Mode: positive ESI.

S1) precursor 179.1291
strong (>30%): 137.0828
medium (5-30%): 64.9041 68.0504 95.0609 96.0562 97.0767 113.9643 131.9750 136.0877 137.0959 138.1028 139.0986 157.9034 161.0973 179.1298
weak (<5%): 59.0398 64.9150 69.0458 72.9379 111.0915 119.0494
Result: C9H15N4+; most likely C9H14N4 as [M+H]+. No structure assigned. (p = 0.72). tR 10.9 min.
Peak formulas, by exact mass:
68.0504 C4H6N+
69.0458 C3H5N2+
95.0609 C5H7N2+
96.0562 C4H6N3+
97.0767 C5H9N2+
111.0915 C6H11N2+
136.0877 C7H10N3+
137.0828 C6H9N4+
137.0959 C7H11N3+•
138.1028 C7H12N3+
139.0986 C6H11N4+
179.1298 C9H15N4+ precursor

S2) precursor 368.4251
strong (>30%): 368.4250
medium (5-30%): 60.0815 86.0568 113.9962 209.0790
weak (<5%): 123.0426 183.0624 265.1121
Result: Ion formula probably C25H54N+. tR 11.0 min.

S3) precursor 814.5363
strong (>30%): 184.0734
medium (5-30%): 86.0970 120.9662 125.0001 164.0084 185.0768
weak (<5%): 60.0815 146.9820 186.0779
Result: Ion formula probably C45H78NNaO8P+. Likely class: Glycerophospholipids. Another ion of the same compound would help confirm this. (p = 0.82). tR 13.8 min.
Peak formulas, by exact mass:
86.0970 C5H12N+
164.0084 C2H8NNaO4P+

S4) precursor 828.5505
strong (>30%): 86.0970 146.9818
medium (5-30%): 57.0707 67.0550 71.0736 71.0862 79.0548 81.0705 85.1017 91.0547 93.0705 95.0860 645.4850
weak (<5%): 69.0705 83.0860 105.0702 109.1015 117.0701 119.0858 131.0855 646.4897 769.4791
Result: C46H80NNaO8P+; most likely C46H80NO8P as [M+Na]+. No structure assigned. Likely class: Glycerophospholipids. (p = 0.82). tR 13.8 min.
Peak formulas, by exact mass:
57.0707 C4H9+
67.0550 C5H7+
71.0862 C5H11+
79.0548 C6H7+
81.0705 C6H9+
85.1017 C6H13+
86.0970 C5H12N+
91.0547 C7H7+
93.0705 C7H9+
95.0860 C7H11+
105.0702 C8H9+
117.0701 C9H9+
131.0855 C10H11+
146.9818 C2H5NaO4P+
645.4850 C34H71NaO7P+

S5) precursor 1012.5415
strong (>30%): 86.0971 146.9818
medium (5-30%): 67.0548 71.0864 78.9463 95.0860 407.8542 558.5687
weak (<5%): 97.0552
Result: By mass alone: 95.0860 C7H11+, 86.0971 C5H12N+, 67.0548 C5H7+. Commonly read as 86.0971 (leucine or isoleucine immonium), though other structures fit. tR 13.8 min.

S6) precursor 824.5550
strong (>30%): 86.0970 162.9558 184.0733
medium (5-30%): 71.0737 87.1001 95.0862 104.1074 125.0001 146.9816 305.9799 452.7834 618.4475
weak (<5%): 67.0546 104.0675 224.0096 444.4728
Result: By mass alone: 104.1074 C5H14NO+, 95.0862 C7H11+, 86.0970 C5H12N+. Commonly read as 104.1074 (choline), though other structures fit. tR 13.9 min.

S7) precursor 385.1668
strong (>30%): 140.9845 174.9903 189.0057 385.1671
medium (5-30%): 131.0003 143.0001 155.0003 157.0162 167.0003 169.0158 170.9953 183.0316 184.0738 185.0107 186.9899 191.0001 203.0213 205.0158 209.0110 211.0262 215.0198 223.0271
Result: Probably not a sample metabolite as such: nickel adduct ion, NiC14H35N2O4S+. (p = 0.56). tR 14.0 min.

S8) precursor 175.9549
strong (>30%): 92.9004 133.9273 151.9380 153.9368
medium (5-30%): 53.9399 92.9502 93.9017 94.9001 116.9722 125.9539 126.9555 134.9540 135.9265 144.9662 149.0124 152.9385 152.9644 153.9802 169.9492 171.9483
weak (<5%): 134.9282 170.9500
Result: Likely inorganic or metal-containing ion. (p = 0.80). tR 14.2 min.

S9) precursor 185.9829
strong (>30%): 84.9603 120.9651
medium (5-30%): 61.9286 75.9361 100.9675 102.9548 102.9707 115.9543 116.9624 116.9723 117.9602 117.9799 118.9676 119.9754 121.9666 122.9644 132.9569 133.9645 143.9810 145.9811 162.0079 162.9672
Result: Likely inorganic or metal-containing ion. (p = 0.80). tR 14.3 min.

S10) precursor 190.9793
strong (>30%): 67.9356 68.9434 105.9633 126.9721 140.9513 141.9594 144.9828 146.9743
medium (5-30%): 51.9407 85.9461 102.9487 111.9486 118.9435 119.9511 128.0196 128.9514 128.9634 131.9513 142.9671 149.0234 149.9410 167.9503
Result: Likely inorganic or metal-containing ion. (p = 0.80). tR 14.3 min.

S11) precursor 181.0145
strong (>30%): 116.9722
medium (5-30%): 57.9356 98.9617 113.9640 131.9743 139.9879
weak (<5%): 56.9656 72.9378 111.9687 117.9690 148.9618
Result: Likely inorganic or metal-containing ion. (p = 0.80). tR 14.3 min.

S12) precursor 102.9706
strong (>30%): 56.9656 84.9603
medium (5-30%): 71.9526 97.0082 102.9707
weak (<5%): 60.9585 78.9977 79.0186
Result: Likely inorganic or metal-containing ion. (p = 0.80). tR 15.8 min.

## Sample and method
Instrument: Q Exactive
Study design: Serum from mice infected with LCMV was profiled by untargeted LC-MS/MS using an extraction protocol with a No Phree kit.
Run type: blank
Method: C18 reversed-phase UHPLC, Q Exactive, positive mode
Title: Lab Serum Samples - No Phree Kit 020520
Accession: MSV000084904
